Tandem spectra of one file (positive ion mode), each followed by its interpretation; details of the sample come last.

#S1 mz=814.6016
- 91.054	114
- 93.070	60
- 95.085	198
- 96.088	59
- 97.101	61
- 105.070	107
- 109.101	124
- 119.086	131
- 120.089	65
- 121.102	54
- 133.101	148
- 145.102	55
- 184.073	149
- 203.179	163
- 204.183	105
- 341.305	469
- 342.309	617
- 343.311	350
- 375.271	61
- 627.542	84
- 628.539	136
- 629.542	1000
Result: Small ions: 133.101 C10H13+, 119.086 C9H11+, 109.101 C8H13+, 105.070 C8H9+, 97.101 C7H13+, 95.085 C7H11+, 93.070 C7H9+, 91.054 C7H7+. No confident formula. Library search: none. tR 1049 s.

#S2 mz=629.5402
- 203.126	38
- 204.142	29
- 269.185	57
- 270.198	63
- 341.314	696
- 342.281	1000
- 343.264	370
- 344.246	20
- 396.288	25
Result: Tentative composition C41H71O4+. What was isolated is the M+2 isotope of that ion. tR 1027 s.

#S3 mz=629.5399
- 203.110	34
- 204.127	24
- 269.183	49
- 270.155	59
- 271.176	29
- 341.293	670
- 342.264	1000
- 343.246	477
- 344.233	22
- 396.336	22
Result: Tentative composition C41H71O4+. What was isolated is the M+2 isotope of that ion. tR 1036 s.

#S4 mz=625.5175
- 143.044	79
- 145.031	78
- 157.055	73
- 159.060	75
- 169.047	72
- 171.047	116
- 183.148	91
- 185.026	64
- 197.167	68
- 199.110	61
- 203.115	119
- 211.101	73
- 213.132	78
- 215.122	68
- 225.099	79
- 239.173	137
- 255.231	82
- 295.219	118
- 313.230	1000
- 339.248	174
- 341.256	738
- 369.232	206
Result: Ion formula C41H69O4+; adduct and structure open. A better scan would help confirm this. Much of the strong signal is not assigned to this ion. tR 1192 s.

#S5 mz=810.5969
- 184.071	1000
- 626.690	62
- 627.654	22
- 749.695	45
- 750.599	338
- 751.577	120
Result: Tentative composition C46H85NO8P+. tR 1239 s.

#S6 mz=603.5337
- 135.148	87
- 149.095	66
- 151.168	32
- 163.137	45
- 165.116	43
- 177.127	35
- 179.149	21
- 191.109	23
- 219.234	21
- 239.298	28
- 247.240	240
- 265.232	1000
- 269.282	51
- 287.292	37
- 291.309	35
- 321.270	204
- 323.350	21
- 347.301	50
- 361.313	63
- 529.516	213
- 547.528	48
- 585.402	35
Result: Tentative composition C39H71O4+. tR 1028 s.

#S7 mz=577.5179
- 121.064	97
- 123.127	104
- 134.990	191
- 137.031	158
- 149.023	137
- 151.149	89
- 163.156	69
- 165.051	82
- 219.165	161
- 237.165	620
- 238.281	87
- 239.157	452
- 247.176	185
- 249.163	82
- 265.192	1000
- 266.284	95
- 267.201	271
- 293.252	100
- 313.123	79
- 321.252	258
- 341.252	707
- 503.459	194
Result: Ion formula C37H69O4+; adduct and structure open. A better scan would help confirm this. tR 1038 s.

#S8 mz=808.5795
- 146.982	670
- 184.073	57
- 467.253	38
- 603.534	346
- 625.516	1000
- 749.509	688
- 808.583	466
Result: Tentative composition C44H84NNaO8P+. Likely class: Glycerophospholipids. tR 1235 s.
Assigned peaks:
146.982: C2H5NaO4P+
749.509: C41H75NaO8P+
808.583: C44H84NNaO8P+ precursor

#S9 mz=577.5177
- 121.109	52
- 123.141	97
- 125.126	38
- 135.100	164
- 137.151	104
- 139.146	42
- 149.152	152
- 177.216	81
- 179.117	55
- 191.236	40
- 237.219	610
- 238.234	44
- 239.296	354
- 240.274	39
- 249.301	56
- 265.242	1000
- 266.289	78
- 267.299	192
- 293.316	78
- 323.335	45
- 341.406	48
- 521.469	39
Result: Ion formula C37H69O4+; adduct and structure open. A better scan would help confirm this. tR 1250 s.

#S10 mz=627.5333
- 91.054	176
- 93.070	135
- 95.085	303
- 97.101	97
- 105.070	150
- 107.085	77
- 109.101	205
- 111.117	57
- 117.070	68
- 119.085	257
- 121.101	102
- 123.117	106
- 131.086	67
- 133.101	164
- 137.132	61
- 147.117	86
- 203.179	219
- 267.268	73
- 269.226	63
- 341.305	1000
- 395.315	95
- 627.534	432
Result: Tentative composition C41H71O4+. tR 1032 s.
Assigned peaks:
91.054: C7H7+
93.070: C7H9+
95.085: C7H11+
97.101: C7H13+
105.070: C8H9+
107.085: C8H11+
109.101: C8H13+
111.117: C8H15+
117.070: C9H9+
119.085: C9H11+
121.101: C9H13+
123.117: C9H15+
131.086: C10H11+
133.101: C10H13+
137.132: C10H17+
147.117: C11H15+
203.179: C15H23+
267.268: C18H35O+
269.226: C20H29+
341.305: C21H41O3+
395.315: C24H43O4+
627.534: C41H71O4+ precursor

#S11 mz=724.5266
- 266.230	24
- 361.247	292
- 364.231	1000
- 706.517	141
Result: Ion formula C41H75NO7P+; adduct and structure open. Likely class: Glycerophospholipids. A better scan would help confirm this. tR 1205 s.
Assigned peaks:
706.517: C41H73NO6P+

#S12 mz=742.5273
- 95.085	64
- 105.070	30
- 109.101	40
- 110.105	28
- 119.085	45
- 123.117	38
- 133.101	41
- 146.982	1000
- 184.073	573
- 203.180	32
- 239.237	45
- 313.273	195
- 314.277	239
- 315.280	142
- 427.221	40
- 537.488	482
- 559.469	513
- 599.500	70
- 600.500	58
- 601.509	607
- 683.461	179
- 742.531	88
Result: Tentative composition C41H75NO8P+. Likely class: Glycerophospholipids. What was isolated is the M+2 isotope of that ion. tR 1145 s.

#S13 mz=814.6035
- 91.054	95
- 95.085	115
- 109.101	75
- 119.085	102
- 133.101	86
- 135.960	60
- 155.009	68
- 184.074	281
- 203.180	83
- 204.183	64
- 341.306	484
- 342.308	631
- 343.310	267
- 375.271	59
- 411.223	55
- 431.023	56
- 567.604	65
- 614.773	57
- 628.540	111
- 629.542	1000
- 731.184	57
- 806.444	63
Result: Small ions: 133.101 C10H13+, 119.085 C9H11+, 109.101 C8H13+, 95.085 C7H11+, 91.054 C7H7+. No confident formula. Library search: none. tR 1039 s.

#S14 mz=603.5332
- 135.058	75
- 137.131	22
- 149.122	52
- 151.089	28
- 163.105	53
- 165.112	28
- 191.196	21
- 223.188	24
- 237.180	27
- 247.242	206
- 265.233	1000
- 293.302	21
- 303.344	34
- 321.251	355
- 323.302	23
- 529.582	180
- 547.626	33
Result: Tentative composition C39H71O4+. Much of the strong signal is not assigned to this ion. tR 1248 s.

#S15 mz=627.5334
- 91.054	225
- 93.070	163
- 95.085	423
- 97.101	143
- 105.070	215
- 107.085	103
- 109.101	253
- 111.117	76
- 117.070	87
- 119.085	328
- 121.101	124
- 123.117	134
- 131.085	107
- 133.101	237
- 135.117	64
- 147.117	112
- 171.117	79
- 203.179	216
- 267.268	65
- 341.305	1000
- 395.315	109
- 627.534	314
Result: Tentative composition C41H71O4+. tR 1042 s.
Assigned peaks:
91.054: C7H7+
93.070: C7H9+
95.085: C7H11+
97.101: C7H13+
105.070: C8H9+
107.085: C8H11+
109.101: C8H13+
111.117: C8H15+
117.070: C9H9+
119.085: C9H11+
121.101: C9H13+
123.117: C9H15+
131.085: C10H11+
133.101: C10H13+
135.117: C10H15+
147.117: C11H15+
171.117: C13H15+
203.179: C15H23+
267.268: C18H35O+
341.305: C21H41O3+
395.315: C24H43O4+
627.534: C41H71O4+ precursor

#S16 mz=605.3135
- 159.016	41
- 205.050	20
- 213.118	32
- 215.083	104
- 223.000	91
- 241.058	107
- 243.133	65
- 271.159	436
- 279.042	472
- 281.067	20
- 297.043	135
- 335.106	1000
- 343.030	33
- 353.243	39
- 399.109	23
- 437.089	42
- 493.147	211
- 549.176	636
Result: Ion formula C33H51O6P2+; adduct and structure open. A better scan would help confirm this. tR 1217 s.

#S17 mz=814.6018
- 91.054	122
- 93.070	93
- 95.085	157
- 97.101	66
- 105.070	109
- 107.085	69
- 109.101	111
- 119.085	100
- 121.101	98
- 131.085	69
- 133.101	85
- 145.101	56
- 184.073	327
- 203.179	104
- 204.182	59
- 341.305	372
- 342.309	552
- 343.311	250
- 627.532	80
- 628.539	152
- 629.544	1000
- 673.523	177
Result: Small ions: 145.101 C11H13+, 133.101 C10H13+, 131.085 C10H11+, 121.101 C9H13+, 119.085 C9H11+, 109.101 C8H13+, 107.085 C8H11+, 105.070 C8H9+, 97.101 C7H13+, 95.085 C7H11+, 93.070 C7H9+, 91.054 C7H7+. No confident formula. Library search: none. tR 1068 s.

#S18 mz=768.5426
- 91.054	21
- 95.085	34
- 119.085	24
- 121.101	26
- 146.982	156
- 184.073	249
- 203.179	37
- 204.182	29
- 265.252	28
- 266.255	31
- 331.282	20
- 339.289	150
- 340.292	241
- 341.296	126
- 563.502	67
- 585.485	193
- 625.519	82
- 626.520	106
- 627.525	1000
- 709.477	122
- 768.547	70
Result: Tentative composition C43H77NO8P+. Likely class: Glycerophospholipids. What was isolated is the M+2 isotope of that ion. tR 1151 s.

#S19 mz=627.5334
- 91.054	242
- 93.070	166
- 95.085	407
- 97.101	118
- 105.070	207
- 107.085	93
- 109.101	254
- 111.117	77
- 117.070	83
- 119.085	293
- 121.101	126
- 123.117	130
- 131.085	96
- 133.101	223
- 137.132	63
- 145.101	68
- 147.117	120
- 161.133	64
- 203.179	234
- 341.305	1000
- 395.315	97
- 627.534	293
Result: Tentative composition C41H71O4+. tR 1063 s.
Assigned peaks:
91.054: C7H7+
93.070: C7H9+
95.085: C7H11+
97.101: C7H13+
105.070: C8H9+
107.085: C8H11+
109.101: C8H13+
111.117: C8H15+
117.070: C9H9+
119.085: C9H11+
121.101: C9H13+
123.117: C9H15+
131.085: C10H11+
133.101: C10H13+
137.132: C10H17+
145.101: C11H13+
147.117: C11H15+
161.133: C12H17+
203.179: C15H23+
341.305: C21H41O3+
395.315: C24H43O4+
627.534: C41H71O4+ precursor

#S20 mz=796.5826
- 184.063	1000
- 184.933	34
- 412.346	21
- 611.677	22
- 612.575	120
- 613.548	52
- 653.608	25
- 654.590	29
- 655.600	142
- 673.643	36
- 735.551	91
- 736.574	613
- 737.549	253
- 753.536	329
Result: Ion formula C45H83NO8P+; adduct and structure open. A better scan would help confirm this. tR 1183 s.

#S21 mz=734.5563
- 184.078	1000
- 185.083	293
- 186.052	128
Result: Tentative composition C43H76NO8+. Much of the strong signal is not assigned to this ion. tR 1105 s.

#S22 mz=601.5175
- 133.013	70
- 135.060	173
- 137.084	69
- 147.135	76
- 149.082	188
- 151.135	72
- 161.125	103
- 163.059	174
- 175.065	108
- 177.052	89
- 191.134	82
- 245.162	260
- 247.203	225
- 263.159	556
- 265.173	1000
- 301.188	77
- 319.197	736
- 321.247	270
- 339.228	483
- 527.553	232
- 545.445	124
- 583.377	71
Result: Tentative composition C39H69O4+. A better scan would help confirm this. Much of the strong signal is not assigned to this ion. tR 1176 s.

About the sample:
Species: Homo sapiens
Mass spectrometer: LTQ Orbitrap Velos
Study design: Lipidomics of human cell lines to see how Zika virus infection changes host lipids, especially sphingolipids. Huh7 cells were mock or Zika infected for 24 and 48 h, HEK293T cells expressed ZIKV NS4B versus empty vector, and Huh7 cells were treated with sphingolipid synthesis inhibitors versus vehicle.
Method: positive ion mode lipidomics, LC-MS/MS
Strain: Huh7 cell line
Treatment: mock infection
Material: cultured cells (lipid extract)
Time: 48 h post infection
Title: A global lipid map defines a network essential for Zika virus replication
